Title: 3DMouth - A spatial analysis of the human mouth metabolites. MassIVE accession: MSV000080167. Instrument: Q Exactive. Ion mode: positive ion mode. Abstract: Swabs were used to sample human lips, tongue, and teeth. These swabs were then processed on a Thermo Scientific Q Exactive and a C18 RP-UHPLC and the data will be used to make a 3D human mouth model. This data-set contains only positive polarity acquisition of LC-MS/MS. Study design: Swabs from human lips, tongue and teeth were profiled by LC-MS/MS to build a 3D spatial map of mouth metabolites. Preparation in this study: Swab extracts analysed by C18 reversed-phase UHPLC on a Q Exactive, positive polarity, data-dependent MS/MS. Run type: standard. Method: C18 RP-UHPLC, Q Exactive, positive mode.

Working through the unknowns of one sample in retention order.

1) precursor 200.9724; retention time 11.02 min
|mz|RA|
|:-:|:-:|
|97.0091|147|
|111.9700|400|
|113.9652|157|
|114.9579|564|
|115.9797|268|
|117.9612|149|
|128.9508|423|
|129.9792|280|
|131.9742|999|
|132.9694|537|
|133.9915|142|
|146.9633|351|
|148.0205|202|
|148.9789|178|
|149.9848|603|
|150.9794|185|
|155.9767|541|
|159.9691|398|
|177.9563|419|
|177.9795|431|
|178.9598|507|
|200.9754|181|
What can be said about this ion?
Reads as inorganic or metal-containing ion.

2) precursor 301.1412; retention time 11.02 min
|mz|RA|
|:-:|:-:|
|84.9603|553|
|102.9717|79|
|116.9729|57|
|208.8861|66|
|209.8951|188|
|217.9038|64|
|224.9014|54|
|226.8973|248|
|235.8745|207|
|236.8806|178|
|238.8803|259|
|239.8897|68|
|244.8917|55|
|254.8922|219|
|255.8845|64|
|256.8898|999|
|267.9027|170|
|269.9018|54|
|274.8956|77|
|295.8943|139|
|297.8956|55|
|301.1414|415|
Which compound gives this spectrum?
Ion formula C16H22NaO4+; adduct and structure open. Another ion of the same compound would help confirm this. Some main peaks are unassigned, so the spectrum may be mixed.

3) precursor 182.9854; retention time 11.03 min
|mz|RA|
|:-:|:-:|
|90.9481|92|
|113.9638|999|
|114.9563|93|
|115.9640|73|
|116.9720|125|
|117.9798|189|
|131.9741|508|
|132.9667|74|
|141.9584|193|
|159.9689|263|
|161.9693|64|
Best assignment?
Reads as inorganic or metal-containing ion.
